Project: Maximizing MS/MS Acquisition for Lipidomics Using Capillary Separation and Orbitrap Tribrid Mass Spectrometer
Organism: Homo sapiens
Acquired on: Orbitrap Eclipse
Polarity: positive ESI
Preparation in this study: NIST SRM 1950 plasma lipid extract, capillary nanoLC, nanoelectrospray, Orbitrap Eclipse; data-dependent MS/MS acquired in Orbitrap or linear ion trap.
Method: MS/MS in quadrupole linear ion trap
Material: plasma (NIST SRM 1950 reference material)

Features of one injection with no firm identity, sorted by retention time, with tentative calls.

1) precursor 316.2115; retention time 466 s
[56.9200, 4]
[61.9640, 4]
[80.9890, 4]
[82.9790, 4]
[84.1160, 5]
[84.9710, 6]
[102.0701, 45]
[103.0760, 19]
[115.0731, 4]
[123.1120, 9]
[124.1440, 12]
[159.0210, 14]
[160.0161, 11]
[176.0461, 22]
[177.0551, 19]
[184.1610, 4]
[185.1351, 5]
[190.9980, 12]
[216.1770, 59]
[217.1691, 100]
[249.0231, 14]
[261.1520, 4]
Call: Best ion formula, uncertain: C16H30NO5+. This scan alone may not settle the call. Some main peaks are unassigned, so the spectrum may be mixed.

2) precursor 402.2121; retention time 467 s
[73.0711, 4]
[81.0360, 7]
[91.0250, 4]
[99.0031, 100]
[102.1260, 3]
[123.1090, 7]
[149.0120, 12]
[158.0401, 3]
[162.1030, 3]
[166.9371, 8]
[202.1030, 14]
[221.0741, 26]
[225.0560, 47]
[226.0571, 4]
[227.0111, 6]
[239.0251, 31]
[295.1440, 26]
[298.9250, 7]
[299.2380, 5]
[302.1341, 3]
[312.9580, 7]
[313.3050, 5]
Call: Reads as siloxane background ion. This scan alone may not settle the call.

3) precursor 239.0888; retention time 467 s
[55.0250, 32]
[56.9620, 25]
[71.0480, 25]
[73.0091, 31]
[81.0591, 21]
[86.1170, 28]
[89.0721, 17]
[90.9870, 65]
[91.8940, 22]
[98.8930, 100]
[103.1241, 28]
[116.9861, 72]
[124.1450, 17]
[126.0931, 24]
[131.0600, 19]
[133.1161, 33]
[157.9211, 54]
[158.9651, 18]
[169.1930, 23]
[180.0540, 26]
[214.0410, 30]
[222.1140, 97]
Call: No formula scored well. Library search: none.

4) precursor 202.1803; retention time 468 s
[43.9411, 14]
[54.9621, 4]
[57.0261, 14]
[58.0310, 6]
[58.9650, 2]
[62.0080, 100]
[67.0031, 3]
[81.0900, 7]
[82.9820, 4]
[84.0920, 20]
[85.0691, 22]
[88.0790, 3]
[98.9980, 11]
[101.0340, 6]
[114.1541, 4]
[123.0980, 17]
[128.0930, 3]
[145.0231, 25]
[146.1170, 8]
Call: Best ion formula, uncertain: C11H24NO2+.

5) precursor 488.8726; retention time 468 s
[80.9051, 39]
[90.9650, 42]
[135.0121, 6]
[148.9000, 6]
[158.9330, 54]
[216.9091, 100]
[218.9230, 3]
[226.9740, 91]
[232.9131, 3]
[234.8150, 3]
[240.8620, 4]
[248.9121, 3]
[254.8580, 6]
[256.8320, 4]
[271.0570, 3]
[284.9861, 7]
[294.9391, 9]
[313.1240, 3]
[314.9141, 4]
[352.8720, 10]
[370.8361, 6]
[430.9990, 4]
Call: Reads as inorganic or metal-containing ion.

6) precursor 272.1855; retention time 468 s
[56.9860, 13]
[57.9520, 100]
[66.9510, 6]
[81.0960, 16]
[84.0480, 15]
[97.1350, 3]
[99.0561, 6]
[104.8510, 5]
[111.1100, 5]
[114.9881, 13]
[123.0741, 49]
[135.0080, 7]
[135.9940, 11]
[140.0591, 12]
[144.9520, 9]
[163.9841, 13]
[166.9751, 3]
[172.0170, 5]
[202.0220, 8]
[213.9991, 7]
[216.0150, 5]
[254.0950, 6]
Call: Ion formula C14H26NO4+; adduct and structure open. This scan alone may not settle the call. Some main peaks are unassigned, so the spectrum may be mixed.

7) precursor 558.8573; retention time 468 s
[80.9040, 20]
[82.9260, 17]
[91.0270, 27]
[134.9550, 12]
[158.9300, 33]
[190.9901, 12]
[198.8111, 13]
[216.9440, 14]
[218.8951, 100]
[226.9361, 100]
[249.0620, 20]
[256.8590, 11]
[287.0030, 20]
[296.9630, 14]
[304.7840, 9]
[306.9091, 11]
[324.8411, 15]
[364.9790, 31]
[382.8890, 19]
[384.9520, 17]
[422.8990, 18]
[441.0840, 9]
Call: Reads as inorganic or metal-containing ion.

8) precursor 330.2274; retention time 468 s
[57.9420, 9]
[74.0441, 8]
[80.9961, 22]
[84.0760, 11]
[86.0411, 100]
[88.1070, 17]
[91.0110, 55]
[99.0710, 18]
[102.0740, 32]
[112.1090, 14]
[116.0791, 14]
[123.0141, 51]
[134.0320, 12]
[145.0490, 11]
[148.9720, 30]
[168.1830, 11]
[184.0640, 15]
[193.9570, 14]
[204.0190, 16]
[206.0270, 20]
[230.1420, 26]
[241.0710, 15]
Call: Best ion formula, uncertain: C17H32NO5+. Some main peaks are unassigned, so the spectrum may be mixed.

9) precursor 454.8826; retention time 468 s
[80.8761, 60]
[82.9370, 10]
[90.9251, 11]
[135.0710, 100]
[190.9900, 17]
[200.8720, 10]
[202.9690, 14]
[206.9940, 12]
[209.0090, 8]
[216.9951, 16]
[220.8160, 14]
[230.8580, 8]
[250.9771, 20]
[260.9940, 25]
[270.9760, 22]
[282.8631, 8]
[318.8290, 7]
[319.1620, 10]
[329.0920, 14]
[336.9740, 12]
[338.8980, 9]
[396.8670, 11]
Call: Reads as inorganic or metal-containing ion.

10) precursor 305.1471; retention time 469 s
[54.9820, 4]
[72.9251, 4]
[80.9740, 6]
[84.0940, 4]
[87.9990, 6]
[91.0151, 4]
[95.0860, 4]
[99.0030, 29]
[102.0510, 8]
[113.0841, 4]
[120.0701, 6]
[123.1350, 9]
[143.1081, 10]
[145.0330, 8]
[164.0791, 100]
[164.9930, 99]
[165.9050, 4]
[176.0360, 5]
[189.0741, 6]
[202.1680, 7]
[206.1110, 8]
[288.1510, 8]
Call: Ion formula C14H22N2NaO4+; adduct and structure open. This scan alone may not settle the call.

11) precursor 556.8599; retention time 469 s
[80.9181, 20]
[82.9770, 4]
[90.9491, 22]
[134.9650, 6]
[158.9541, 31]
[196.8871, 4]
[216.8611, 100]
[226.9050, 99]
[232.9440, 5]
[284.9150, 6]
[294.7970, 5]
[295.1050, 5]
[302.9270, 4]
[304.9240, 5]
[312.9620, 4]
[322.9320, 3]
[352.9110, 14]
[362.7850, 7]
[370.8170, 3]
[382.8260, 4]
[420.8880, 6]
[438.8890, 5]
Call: Reads as inorganic or metal-containing ion.

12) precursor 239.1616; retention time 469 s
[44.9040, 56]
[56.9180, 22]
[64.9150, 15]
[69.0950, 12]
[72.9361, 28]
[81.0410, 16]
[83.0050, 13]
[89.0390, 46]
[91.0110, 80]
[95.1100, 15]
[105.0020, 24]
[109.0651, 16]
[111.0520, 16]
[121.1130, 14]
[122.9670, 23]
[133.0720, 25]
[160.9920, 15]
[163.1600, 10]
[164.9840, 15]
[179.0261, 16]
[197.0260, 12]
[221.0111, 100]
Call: No formula scored well. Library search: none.

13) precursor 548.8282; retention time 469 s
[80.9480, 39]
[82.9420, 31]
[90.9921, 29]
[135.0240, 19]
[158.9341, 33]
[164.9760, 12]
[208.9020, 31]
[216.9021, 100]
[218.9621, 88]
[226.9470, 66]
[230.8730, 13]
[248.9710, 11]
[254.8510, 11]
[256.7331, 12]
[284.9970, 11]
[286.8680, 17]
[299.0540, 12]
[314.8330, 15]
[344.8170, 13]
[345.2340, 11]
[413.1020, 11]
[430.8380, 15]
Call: Reads as inorganic or metal-containing ion.

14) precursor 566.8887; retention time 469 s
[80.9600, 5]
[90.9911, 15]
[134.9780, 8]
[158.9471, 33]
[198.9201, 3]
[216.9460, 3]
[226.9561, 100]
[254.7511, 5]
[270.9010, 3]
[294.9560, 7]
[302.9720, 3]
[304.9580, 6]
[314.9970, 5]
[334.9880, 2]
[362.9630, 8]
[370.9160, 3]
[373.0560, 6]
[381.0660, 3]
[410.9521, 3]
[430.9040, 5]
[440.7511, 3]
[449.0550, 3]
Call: Reads as inorganic or metal-containing ion.

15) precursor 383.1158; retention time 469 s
[80.9041, 9]
[82.9230, 4]
[90.9300, 2]
[126.1300, 4]
[135.0060, 11]
[188.9840, 6]
[196.9670, 2]
[203.0121, 100]
[209.0311, 2]
[216.0490, 7]
[242.0480, 14] (C15H11ClO+•)
[246.9290, 5]
[256.9190, 2]
[260.0741, 4]
[264.9180, 4]
[267.0310, 4] (C15H8ClN2O+)
[287.1690, 2]
[315.1360, 3]
[322.7550, 3]
[324.9330, 4]
[342.8750, 5]
Call: Best ion formula, uncertain: C21H20ClN2O3+.

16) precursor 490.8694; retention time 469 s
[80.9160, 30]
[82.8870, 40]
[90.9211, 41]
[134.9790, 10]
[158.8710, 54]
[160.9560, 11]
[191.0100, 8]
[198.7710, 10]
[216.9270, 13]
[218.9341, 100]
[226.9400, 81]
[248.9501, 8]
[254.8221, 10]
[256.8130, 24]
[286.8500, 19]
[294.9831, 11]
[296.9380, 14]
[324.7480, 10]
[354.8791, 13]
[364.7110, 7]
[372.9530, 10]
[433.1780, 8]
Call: Reads as inorganic or metal-containing ion.

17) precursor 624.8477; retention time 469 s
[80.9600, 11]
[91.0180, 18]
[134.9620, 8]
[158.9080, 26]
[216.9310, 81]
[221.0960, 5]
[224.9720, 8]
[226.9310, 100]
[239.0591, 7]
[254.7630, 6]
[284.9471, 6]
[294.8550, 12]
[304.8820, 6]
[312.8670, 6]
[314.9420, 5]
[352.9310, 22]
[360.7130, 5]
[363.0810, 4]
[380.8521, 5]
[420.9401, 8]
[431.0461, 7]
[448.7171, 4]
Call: Best ion formula, uncertain: C15H8BrNaO19P+.

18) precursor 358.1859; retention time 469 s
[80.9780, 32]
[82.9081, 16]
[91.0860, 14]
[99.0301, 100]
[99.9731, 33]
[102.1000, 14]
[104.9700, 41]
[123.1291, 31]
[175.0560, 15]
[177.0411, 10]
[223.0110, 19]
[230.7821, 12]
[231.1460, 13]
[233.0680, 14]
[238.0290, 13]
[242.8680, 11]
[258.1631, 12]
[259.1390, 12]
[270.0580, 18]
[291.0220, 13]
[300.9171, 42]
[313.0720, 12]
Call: Ion formula C17H28NO7+; adduct and structure open. This scan alone may not settle the call. Some main peaks are unassigned, so the spectrum may be mixed.

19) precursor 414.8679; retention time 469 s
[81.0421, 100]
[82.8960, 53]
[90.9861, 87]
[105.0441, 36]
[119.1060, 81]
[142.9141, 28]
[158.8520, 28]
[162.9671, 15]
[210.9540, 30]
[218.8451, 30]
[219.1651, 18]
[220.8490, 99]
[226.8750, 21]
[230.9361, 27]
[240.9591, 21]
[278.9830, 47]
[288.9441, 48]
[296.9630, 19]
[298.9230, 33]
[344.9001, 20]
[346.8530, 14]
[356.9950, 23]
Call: Reads as inorganic or metal-containing ion.

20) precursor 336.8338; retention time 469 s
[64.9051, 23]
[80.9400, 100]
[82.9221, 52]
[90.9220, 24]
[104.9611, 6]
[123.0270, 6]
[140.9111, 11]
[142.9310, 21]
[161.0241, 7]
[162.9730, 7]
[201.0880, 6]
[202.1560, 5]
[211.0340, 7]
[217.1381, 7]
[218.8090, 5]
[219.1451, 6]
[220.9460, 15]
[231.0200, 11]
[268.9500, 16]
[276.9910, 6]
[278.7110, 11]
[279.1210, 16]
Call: Reads as inorganic or metal-containing ion.

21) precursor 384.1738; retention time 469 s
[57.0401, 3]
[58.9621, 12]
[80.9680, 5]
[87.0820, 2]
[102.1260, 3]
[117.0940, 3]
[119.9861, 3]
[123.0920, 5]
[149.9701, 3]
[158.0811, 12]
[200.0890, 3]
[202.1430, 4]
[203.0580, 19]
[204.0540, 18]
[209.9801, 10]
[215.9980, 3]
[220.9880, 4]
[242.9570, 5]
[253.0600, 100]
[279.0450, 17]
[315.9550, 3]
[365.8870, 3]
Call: Best ion formula, uncertain: C21H26N3O2S+. Some main peaks are unassigned, so the spectrum may be mixed.

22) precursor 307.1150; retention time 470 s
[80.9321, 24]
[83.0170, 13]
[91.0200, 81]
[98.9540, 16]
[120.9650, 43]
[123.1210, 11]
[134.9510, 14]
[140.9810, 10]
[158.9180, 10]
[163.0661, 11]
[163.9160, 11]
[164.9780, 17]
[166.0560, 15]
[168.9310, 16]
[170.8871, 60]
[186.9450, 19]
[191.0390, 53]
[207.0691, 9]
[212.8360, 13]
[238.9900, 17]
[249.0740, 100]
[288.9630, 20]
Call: Best ion formula, uncertain: C14H20NaO6+. Some main peaks are unassigned, so the spectrum may be mixed.
